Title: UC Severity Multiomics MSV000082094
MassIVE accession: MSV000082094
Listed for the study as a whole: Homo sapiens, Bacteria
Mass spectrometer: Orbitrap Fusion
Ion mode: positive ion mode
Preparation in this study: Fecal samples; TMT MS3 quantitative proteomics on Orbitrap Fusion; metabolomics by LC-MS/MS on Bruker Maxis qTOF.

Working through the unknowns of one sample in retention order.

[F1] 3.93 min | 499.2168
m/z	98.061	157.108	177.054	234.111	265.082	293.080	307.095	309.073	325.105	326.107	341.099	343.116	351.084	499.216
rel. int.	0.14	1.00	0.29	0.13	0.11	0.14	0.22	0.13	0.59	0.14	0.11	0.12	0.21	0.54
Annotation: C25H31N4O7+; most likely C25H30N4O7 as [M+H]+. No structure assigned.
Possible structures for C25H30N4O7 [M+H]+ (probability): COc1cc(C2Oc3c(OC)cc(C=CC(=O)O)cc3C2C(=O)NCCCCNC(=N)N)ccc1O (in silico), p=13%; other, p=87%
Peak assignments: 157.108 C6H13N4O+; 177.054 C10H9O3+; 234.111 C13H16NO3+; 293.080 C18H13O4+; 307.095 C19H15O4+ loss of C6H16N4O3; 309.073 C18H13O5+ loss of C7H18N4O2; 325.105 C19H17O5+ loss of C6H14N4O2; 341.099 C19H17O6+ loss of C6H14N4O; 343.116 C19H19O6+ loss of C6H12N4O; 351.084 C20H15O6+ loss of C5H16N4O; 499.216 precursor

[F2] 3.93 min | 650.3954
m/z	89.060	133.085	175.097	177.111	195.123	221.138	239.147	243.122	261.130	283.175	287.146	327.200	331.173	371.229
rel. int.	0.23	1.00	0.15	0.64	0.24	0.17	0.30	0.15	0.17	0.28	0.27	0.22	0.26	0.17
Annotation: Tentative composition C28H60NO15+. A better scan would help confirm this.
Possible structures (probability): COC(=O)CCOCCOCCOCCOCCOCCOCCOCCOCCOCCOCCOCCOCCO as [M+NH4]+, p=25%; NOCCOCCOCCOCCOCCOCCOCCOCCOCCOCCOCCOCCOCCOCCO as [M+H]+, p=12%; CC(=O)OCCOCCOCCOCCOCCOCCOCCOCCOCCOCCOCCOCCOCCO as [M+NH4]+, p=4%; other, p=59%
Peak assignments: 89.060 C4H9O2+; 133.085 C6H13O3+; 177.111 C8H17O4+; 195.123 C8H19O5+; 221.138 C10H21O5+; 239.147 C10H23O6+; 243.122 C12H19O5+; 261.130 C12H21O6+; 283.175 C12H27O7+; 287.146 C14H23O6+; 327.200 C14H31O8+; 331.173 C16H27O7+; 371.229 C16H35O9+

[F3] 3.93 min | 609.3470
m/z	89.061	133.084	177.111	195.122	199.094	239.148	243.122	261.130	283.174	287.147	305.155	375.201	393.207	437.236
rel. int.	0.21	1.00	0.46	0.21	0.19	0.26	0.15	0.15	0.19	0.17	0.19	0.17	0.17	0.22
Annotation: Tentative formulas, best first: C29H53O13+, score 0.20. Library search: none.

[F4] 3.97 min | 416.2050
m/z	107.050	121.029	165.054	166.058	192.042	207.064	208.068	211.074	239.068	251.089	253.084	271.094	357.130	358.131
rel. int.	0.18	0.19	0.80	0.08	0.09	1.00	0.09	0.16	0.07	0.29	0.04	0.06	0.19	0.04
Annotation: Tentative composition C23H30NO6+.
Peak assignments: 165.054 C9H9O3+; 207.064 C11H11O4+; 211.074 C14H11O2+; 239.068 C15H11O3+ loss of C8H19NO3; 251.089 C13H15O5+ loss of C10H15NO; 271.094 C16H15O4+ loss of C7H15NO2; 357.130 C20H21O6+ loss of C3H9N

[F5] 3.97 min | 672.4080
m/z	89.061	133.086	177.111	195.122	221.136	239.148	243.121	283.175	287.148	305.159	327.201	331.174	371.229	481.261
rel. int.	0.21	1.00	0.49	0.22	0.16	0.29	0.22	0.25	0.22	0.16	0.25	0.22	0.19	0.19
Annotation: Tentative formulas, best first: C38H58NO9+, score 0.11. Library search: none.

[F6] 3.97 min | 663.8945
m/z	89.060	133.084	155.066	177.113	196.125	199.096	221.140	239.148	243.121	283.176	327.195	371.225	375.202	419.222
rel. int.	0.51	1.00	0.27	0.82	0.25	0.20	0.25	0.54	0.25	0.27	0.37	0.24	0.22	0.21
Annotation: Fragments with one fitting formula: 89.060 C4H9O2+. Possible markers: 89.060 (polyethylene glycol unit). No confident formula. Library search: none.

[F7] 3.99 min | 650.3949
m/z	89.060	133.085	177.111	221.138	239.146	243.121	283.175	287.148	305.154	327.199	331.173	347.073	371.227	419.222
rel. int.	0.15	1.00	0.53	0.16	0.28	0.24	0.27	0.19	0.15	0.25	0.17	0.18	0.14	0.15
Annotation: Tentative composition C28H60NO15+. A better scan would help confirm this.
Possible structures (probability): COC(=O)CCOCCOCCOCCOCCOCCOCCOCCOCCOCCOCCOCCOCCO as [M+NH4]+, p=22%; NOCCOCCOCCOCCOCCOCCOCCOCCOCCOCCOCCOCCOCCOCCO as [M+H]+, p=10%; CC(=O)OCCOCCOCCOCCOCCOCCOCCOCCOCCOCCOCCOCCOCCO as [M+NH4]+, p=3%; other, p=65%
Peak assignments: 89.060 C4H9O2+; 133.085 C6H13O3+; 177.111 C8H17O4+; 221.138 C10H21O5+; 239.146 C10H23O6+; 243.121 C12H19O5+; 283.175 C12H27O7+; 287.148 C14H23O6+; 305.154 C21H21O2+; 327.199 C14H31O8+; 331.173 C16H27O7+; 371.227 C16H35O9+

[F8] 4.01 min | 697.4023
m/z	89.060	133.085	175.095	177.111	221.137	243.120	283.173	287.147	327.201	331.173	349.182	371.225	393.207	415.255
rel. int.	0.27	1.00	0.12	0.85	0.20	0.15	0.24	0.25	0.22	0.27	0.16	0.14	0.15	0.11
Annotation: Tentative composition C33H61O15+. A better scan would help confirm this.
Peak assignments: 89.060 C4H9O2+; 133.085 C6H13O3+; 175.095 C8H15O4+; 177.111 C8H17O4+; 221.137 C10H21O5+; 243.120 C12H19O5+; 283.173 C12H27O7+; 287.147 C14H23O6+; 327.201 C14H31O8+; 331.173 C16H27O7+; 349.182 C16H29O8+; 371.225 C16H35O9+; 393.207 C18H33O9+

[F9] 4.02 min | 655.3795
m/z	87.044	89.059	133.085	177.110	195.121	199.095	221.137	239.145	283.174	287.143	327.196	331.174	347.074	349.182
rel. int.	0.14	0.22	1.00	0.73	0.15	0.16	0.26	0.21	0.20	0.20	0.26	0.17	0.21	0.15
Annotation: Fragments with one fitting formula: 89.059 C4H9O2+, 87.044 C4H7O2+. Possible markers: 89.059 (polyethylene glycol unit). No confident formula. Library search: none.

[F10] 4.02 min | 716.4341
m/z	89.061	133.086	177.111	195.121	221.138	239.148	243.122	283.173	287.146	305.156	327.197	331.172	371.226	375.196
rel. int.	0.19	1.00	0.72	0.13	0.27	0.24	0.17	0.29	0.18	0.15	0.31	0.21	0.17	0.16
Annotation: Tentative formulas, best first: C40H62NO10+, score 0.12. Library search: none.

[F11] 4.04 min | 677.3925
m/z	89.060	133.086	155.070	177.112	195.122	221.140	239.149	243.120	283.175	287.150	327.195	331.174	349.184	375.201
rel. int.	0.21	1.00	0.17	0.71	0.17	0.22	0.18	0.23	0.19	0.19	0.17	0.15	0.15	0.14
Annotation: Fragments with one fitting formula: 89.060 C4H9O2+. Possible markers: 89.060 (polyethylene glycol unit). No confident formula. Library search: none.

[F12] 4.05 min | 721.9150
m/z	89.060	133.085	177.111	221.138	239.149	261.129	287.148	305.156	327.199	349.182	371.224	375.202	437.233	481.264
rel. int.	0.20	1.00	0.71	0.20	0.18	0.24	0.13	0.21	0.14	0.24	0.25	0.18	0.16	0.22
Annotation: Fragments with one fitting formula: 89.060 C4H9O2+. Possible markers: 89.060 (polyethylene glycol unit). No confident formula. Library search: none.

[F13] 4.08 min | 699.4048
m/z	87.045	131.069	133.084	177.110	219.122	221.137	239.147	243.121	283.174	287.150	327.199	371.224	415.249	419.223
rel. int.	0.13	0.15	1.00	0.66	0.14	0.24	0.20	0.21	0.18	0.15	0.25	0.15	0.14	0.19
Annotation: Fragments with one fitting formula: 87.045 C4H7O2+. Tentative formulas, best first: C40H59O10+, score 0.28. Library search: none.

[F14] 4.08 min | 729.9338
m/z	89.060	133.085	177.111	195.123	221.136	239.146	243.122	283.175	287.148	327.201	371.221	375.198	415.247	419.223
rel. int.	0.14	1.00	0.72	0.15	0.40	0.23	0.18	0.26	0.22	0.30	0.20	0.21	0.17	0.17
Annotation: Fragments with one fitting formula: 89.060 C4H9O2+. No confident formula. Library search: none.

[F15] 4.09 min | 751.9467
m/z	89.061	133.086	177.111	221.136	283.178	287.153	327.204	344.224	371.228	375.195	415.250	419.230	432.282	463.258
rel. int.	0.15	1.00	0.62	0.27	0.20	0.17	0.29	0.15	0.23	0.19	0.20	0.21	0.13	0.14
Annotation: No confident formula. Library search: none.

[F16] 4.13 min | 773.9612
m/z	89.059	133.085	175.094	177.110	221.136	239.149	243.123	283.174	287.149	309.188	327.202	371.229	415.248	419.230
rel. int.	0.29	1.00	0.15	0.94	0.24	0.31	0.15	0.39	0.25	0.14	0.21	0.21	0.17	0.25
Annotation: Fragments with one fitting formula: 89.059 C4H9O2+. Possible markers: 89.059 (polyethylene glycol unit). No confident formula. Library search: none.

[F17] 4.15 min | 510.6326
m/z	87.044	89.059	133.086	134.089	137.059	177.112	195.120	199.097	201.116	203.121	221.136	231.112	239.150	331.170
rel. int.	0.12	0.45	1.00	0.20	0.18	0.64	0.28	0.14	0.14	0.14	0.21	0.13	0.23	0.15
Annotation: Fragments with one fitting formula: 89.059 C4H9O2+, 87.044 C4H7O2+. Possible markers: 89.059 (polyethylene glycol unit). No confident formula. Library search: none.

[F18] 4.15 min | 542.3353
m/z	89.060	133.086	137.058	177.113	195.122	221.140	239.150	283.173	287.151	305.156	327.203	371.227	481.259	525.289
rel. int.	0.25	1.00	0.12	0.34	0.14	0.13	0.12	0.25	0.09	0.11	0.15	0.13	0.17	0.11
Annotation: Fragments with one fitting formula: 89.060 C4H9O2+. Possible markers: 89.060 (polyethylene glycol unit). No confident formula. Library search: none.

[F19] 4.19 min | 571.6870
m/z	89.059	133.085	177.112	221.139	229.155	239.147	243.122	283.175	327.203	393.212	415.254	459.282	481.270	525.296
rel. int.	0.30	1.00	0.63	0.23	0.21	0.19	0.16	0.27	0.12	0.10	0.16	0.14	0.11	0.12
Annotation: Fragments with one fitting formula: 89.059 C4H9O2+. Possible markers: 89.059 (polyethylene glycol unit). No confident formula. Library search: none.

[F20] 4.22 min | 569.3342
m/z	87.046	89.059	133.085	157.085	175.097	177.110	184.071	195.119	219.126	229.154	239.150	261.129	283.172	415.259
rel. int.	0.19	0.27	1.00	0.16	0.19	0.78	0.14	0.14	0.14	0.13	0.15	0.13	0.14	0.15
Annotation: Fragments with one fitting formula: 89.059 C4H9O2+. Possible markers: 89.059 (polyethylene glycol unit). No confident formula. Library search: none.

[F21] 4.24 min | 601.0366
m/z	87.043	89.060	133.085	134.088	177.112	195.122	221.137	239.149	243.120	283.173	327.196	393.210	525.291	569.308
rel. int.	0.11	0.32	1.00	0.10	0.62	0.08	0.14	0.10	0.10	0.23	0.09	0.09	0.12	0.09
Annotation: Fragments with one fitting formula: 89.060 C4H9O2+, 87.043 C4H7O2+. Possible markers: 89.060 (polyethylene glycol unit). No confident formula. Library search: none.

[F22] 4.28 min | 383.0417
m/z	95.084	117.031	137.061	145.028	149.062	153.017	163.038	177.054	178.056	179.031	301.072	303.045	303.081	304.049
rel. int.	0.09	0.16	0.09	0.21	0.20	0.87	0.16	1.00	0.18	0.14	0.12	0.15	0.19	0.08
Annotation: No confident formula. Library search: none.

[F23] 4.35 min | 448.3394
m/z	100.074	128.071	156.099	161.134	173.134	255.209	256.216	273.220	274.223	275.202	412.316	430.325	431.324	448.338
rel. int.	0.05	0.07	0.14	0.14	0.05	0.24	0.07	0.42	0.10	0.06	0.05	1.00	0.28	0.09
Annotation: Composition C27H46NO4+; not identified further. A better scan would help confirm this.

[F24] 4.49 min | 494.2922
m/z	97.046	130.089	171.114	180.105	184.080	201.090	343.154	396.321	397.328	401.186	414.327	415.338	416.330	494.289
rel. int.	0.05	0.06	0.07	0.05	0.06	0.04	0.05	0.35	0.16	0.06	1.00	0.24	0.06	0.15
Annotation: Tentative composition C27H44NO5S+. A better scan would help confirm this. Much of the strong signal is not assigned to this ion.

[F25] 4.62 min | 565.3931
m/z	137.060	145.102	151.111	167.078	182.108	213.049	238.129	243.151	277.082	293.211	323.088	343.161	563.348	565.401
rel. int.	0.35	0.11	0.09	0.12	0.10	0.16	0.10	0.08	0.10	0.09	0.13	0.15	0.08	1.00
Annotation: No confident formula. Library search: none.

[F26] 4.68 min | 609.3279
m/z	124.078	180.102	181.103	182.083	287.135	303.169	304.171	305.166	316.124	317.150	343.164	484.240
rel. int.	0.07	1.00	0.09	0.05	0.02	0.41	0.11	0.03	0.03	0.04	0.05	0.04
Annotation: C33H45N4O7+; most likely C33H44N4O7 as [M+H]+. No structure assigned. Class: Tetrapyrroles and derivatives.
Possible structures for C33H44N4O7 [M+H]+ (probability): CCC1=C(C)C(Cc2[nH]c(Cc3[nH]c(CC4NC(=O)C(C)=C4CCO)c(C)c3CCC(=O)O)c(CCC(=O)O)c2C)NC1=O, p=30%; CC=C1C(=O)NC(Cc2[nH]c(Cc3[nH]c(=CC4NC(=O)C(C)C4CC)c(=CO)c3CCC(=O)O)c(CCC(=O)O)c2C)C1C, p=4%; CCC1C(=O)NC(Cc2[nH]c(Cc3[nH]c(C=C4NC(=O)C(C)C4CC)c(C)c3CCC(=O)O)c(CCC(=O)O)c2C)C1=CO, p=4%; other, p=62%
Peak assignments: 180.102 C10H14NO2+; 303.169 C17H23N2O3+; 484.240 C26H34N3O6+ loss of C7H11NO

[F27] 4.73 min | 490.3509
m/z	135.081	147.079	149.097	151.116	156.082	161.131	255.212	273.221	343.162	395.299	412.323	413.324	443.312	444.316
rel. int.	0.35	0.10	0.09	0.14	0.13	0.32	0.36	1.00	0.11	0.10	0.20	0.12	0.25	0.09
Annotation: Tentative composition C29H48NO5+.
Possible structures (probability): CC(=O)OC1CCC2(C)C(CCC3C2CCC2(C)C3CC3OC4(CC(C)CO4)C(=O)C(C)C32)C1 as [M+NH4]+, p=7%; CC(=O)OC1CC(CO)CNC12OC1CC3C4CCC5CC(O)CCC5(C)C4CCC3(C)C1C2C as [M+H]+ (in silico), p=5%; CC(=O)OC1CCC2(C)C(CCC3C2CCC2(C)C3CC3OC4(OCC(C)C5OC54)C(C)C32)C1 as [M+NH4]+, p=4%; other, p=84%
Peak assignments: 135.081 C9H11O+; 147.079 C10H11O+; 161.131 C12H17+; 273.221 C19H29O+; 413.324 C24H45O5+ loss of C5H3N; 443.312 C28H43O4+ loss of CH5NO

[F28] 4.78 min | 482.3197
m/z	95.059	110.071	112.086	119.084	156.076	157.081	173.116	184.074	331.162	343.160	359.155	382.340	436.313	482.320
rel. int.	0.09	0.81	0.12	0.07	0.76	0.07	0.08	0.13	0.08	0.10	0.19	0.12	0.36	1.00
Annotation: Mass differences fit CH2O2 to 436.313. Tentative formulas, best first: C25H44N3O6+, score 0.31. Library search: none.

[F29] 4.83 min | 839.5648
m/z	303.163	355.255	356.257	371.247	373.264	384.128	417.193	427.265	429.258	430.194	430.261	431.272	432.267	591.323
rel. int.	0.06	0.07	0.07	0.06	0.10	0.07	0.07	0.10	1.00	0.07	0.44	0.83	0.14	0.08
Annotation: Tentative composition C48H80NaO10+.
